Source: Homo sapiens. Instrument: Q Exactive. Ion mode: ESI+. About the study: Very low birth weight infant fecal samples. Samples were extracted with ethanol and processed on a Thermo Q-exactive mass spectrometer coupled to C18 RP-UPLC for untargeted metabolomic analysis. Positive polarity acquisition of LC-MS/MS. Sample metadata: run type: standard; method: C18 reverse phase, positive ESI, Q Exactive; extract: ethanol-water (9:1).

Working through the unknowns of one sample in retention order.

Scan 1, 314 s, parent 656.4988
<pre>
[73.0288] 100 C3H5O2+
[89.0598] 50 C4H9O2+
[133.0858] 16 C6H13O3+
[57.0706] 13 C4H9+
[90.9770] 13
[71.0860] 11 C5H11+
[85.1014] 11 C6H13+
[226.9523] 10
[59.0497] 9 C3H7O+
[80.9481] 9
[216.9247] 8
[615.0082] 8
[268.7020] 8
[452.7784] 7
[158.9653] 7
[555.1691] 7
[261.2569] 7 C19H33+
[84.9077] 5
</pre>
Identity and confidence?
Likely formula C33H66O11 ([M+NH4]+, ion C33H70NO11+). (p = 0.89).
Ranked candidates for C33H66O11 [M+NH4]+: 0.05 CCCCCCCCCCCCCOCCOCCOCCOCCOCCOCCOCCOCCOCCC(=O)OC | 0.05 CCCCCCCCCCCCCOCCOCCOCCOCCOCCOCCOCCOCCOCCOC(C)=O | 0.03 CCCCCCCCCCOCCOCCOCCOCCOCCOCCOCCOCCOCCC(=O)OC(C)(C)C | 0.87 none of these

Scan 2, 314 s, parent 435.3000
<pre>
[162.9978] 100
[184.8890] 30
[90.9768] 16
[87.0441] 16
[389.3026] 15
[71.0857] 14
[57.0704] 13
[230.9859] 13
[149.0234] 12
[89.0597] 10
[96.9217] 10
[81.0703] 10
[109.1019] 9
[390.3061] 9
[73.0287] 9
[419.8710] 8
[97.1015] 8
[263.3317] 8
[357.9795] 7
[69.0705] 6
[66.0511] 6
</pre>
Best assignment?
Low-mass fragments fit 109.1019 C8H13+, 97.1015 C7H13+, 89.0597 C4H9O2+, 87.0441 C4H7O2+, 73.0287 C3H5O2+, 71.0857 C5H11+, 69.0705 C5H9+, 57.0704 C4H9+.

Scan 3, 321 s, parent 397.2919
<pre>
[397.2921] 100 C21H42NaO5+ (precursor)
[363.3271] 67
[95.0857] 31 C7H11+
[381.3770] 31
[81.0702] 26 C6H9+
[57.0704] 24 C4H9+
[83.0858] 18 C6H11+
[97.1013] 16 C7H13+
[109.1015] 16 C8H13+
[345.3155] 15
[379.3142] 9
[69.0703] 9 C5H9+
[123.1173] 8 C9H15+
[60.0449] 8
[121.1013] 8 C9H13+
[381.3325] 7
[85.0651] 7 C5H9O+
[71.0860] 7 C5H11+
[90.9768] 7
[111.1169] 7 C8H15+
[67.0548] 6 C5H7+
[184.8899] 6
[85.1013] 6 C6H13+
[57.0341] 5 C3H5O+
[55.0547] 5 C4H7+
[135.1169] 5 C10H15+
[135.0029] 5
[177.1640] 5 C13H21+
</pre>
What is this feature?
Likely formula C21H42O5 ([M+Na]+, ion C21H42NaO5+). This ion alone may not settle the call. (p = 0.70)

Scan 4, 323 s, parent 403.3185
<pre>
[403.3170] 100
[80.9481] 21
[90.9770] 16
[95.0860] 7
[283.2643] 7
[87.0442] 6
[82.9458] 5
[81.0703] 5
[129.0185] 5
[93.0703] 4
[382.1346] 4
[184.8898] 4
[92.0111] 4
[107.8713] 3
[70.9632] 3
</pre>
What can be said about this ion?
Low-mass fragments fit 87.0442 C4H7O2+, 81.0703 C6H9+.

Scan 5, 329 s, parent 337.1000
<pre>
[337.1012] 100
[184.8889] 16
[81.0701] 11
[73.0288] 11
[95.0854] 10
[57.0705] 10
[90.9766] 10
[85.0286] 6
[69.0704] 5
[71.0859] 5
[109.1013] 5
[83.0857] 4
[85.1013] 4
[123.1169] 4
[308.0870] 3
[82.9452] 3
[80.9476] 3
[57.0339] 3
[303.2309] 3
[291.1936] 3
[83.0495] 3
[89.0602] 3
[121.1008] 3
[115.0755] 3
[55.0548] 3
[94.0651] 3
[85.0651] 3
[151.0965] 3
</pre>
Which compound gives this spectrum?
Low-mass fragments fit 89.0602 C4H9O2+, 85.1013 C6H13+, 83.0857 C6H11+, 73.0288 C3H5O2+, 71.0859 C5H11+, 69.0704 C5H9+, 57.0705 C4H9+, 57.0339 C3H5O+, 55.0548 C4H7+. Often a marker: 89.0602 (polyethylene glycol unit); isomers are possible.

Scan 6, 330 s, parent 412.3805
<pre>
[377.3433] 100 C25H45O2+ loss of H2O + NH3
[57.0704] 87 C4H9+
[116.0531] 55
[95.0857] 49 C7H11+
[172.1162] 45
[90.9770] 39
[69.0703] 38 C5H9+
[81.0702] 36 C6H9+
[97.1013] 36 C7H13+
[80.9481] 35
[71.0860] 35 C5H11+
[83.0857] 34 C6H11+
[109.1012] 33 C8H13+
[123.1168] 30 C9H15+
[395.3906] 30
[378.3455] 27
[343.2226] 27
[135.1170] 27 C10H15+
[82.9451] 22
[55.0548] 21 C4H7+
[174.1112] 21 C8H16NO3+
[107.0856] 21 C8H11+
[121.1013] 13 C9H13+
[87.0442] 13 C4H7O2+
[359.3316] 12 C25H43O+ loss of 2 H2O + NH3
[395.3483] 12 C25H47O3+ loss of NH3
[93.0700] 12 C7H9+
[149.1330] 12 C11H17+
</pre>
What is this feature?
Ion formula probably C25H50NO3+. (p = 0.79)

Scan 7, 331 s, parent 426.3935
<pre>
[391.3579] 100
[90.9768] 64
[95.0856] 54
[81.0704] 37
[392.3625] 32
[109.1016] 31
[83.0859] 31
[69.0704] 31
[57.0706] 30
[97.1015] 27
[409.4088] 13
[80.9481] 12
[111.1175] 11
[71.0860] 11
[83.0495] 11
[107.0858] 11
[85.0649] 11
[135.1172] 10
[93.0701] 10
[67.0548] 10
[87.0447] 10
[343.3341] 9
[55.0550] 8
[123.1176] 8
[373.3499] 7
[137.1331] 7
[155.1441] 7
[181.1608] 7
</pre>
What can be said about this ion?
Mass differences fit H2O + NH3 to 391.3579. Low-mass fragments fit 137.1331 C10H17+, 123.1176 C9H15+, 111.1175 C8H15+, 97.1015 C7H13+, 87.0447 C4H7O2+, 83.0859 C6H11+, 81.0704 C6H9+, 71.0860 C5H11+, 69.0704 C5H9+, 67.0548 C5H7+, 57.0706 C4H9+, 55.0550 C4H7+.

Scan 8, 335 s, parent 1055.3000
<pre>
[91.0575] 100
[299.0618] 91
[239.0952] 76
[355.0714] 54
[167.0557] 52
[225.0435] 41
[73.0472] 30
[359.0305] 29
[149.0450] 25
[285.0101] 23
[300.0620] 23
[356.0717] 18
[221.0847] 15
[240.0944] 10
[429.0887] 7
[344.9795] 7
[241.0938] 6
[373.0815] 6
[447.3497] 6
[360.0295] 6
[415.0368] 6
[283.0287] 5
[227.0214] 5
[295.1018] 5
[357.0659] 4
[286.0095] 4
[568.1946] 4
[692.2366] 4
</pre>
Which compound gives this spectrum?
Likely siloxane background ion. (p = 0.95)

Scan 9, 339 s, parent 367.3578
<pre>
[367.3573] 100 C24H47O2+ (precursor)
[109.1014] 38 C8H13+
[69.0703] 38 C5H9+
[97.1012] 37 C7H13+
[57.0704] 35 C4H9+
[95.0856] 35 C7H11+
[81.0700] 32 C6H9+
[83.0860] 24 C6H11+
[67.0548] 10 C5H7+
[99.0806] 10 C6H11O+
[123.1162] 9 C9H15+
[87.0445] 9 C4H7O2+
[101.0598] 9 C5H9O2+
[85.0651] 8 C5H9O+
[57.0340] 8 C3H5O+
[83.0497] 8 C5H7O+
[108.9380] 8
[123.0812] 7 C8H11O+
</pre>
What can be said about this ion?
Likely formula C24H46O2 ([M+H]+, ion C24H47O2+). (p = 0.78).
Ranked candidates for C24H46O2 [M+H]+: 0.10 tetracosane-11,13-dione, CCCCCCCCCCCC(=O)CC(=O)CCCCCCCCCC | 0.08 CCCCCCCCCCCCCCCCCCCCC(=O)CC(C)=O (in silico) | 0.05 5,7-Tetracosanedione, CCCCCCCCCCCCCCCCCC(=O)CC(=O)CCCC | 0.04 7,9-Tetracosanedione, CCCCCCCCCCCCCCCC(=O)CC(=O)CCCCCC | 0.73 none of these

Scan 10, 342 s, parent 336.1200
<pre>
[336.1208] 100 C18H19NNaO4+ (precursor)
[85.0287] 14 C4H5O2+
[57.0705] 13 C4H9+
[99.0443] 7 C5H7O2+
[71.0860] 7 C5H11+
[151.0965] 5
[69.0704] 5 C5H9+
[95.0854] 5 C7H11+
[89.0599] 5
[83.0857] 5 C6H11+
[291.1934] 4
[85.1012] 4 C6H13+
[73.0289] 4 C3H5O2+
[81.0702] 4 C6H9+
[248.0584] 4
[319.2646] 3
[97.1009] 3 C7H13+
[135.1165] 3 C10H15+
[123.0806] 3 C8H11O+
[125.0963] 3 C8H13O+
[191.1804] 3
[131.1324] 3
[141.8417] 3
</pre>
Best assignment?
[M+Na]+ of C18H19NO4, probably Coumarin 314, CCOC(=O)c1cc2cc3c4c(c2oc1=O)CCCN4CCC3. Likely class: Coumarins and derivatives. This ion alone may not settle the call. (p = 0.88)

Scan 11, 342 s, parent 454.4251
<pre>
[419.3888] 100 C28H51O2+ loss of H2O + NH3
[83.0856] 33 C6H11+
[95.0855] 31 C7H11+
[109.1014] 30 C8H13+
[57.0704] 30 C4H9+
[81.0700] 26 C6H9+
[420.3909] 16
[97.1013] 16 C7H13+
[123.1166] 15 C9H15+
[69.0704] 15 C5H9+
[71.0860] 12 C5H11+
[57.0341] 9 C3H5O+
[163.1494] 9 C12H19+
[283.2361] 8
[121.1015] 8 C9H13+
[85.0645] 7 C5H9O+
[322.7324] 7
[135.1166] 6 C10H15+
[54.0715] 6
[79.0118] 5
[50.0516] 5
</pre>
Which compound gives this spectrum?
Ion formula C28H56NO3+; adduct and structure open. This scan alone may not settle the call. (p = 0.92)

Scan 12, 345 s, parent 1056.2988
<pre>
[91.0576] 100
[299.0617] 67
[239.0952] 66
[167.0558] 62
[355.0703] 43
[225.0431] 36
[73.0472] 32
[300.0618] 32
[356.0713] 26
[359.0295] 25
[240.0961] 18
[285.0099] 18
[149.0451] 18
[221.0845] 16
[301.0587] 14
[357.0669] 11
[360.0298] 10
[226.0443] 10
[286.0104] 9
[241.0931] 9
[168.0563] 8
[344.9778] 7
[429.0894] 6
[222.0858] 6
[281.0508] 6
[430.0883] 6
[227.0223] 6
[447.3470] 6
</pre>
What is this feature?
Likely siloxane background ion. (p = 0.95)

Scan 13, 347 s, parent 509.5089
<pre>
[282.2783] 100 C18H36NO+
[254.2481] 98 C16H32NO+
[281.2957] 41 C18H37N2+
[253.2649] 28 C16H33N2+
[271.2755] 27 C16H35N2O+
[255.2519] 26
[95.0857] 24 C7H11+
[283.2828] 24
[509.5084] 11 C32H65N2O2+ (precursor)
[89.0598] 11
[109.1015] 11 C8H13+
[299.3062] 11 C18H39N2O+
[71.0859] 11 C5H11+
[57.0705] 10 C4H9+
[475.4511] 10
[83.0858] 9 C6H11+
[97.1014] 9 C7H13+
[81.0703] 7 C6H9+
[226.2179] 7 C14H28NO+
[133.0866] 7
[300.3097] 7
[254.2699] 6
[355.3998] 6
[457.9422] 6
[137.1324] 6 C10H17+
</pre>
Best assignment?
Likely N-[2-(tetradecanoylamino)ethyl]hexadecanamide, CCCCCCCCCCCCCCCC(=O)NCCNC(=O)CCCCCCCCCCCCC or a close isomer (C32H64N2O2, [M+H]+). (p = 0.73).
Ranked candidates for C32H64N2O2 [M+H]+: 0.73 N-[2-(tetradecanoylamino)ethyl]hexadecanamide, CCCCCCCCCCCCCCCC(=O)NCCNC(=O)CCCCCCCCCCCCC | 0.27 none of these

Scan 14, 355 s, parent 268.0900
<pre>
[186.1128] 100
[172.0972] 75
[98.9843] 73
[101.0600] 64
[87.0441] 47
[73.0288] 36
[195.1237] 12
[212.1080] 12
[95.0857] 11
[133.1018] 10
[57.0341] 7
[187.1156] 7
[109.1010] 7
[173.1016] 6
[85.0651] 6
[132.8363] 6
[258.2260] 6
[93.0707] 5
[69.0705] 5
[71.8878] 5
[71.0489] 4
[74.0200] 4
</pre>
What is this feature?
Low-mass fragments fit 87.0441 C4H7O2+, 73.0288 C3H5O2+, 57.0341 C3H5O+.

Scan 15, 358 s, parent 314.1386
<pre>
[268.0970] 100 C16H14NO3+ loss of C2H6O
[286.1074] 49 C16H16NO4+ loss of C2H4
[269.1006] 18
[287.1102] 10
[149.0601] 4 C9H9O2+
[279.2311] 3
[212.1082] 1
</pre>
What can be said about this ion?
[M+H]+ of C18H19NO4, probably Coumarin 314, CCOC(=O)c1cc2cc3c4c(c2oc1=O)CCCN4CCC3. Likely class: Coumarins and derivatives. (p = 0.87).
Ranked candidates for C18H19NO4 [M+H]+: 0.87 Coumarin 314, CCOC(=O)c1cc2cc3c4c(c2oc1=O)CCCN4CCC3 | 0.13 none of these
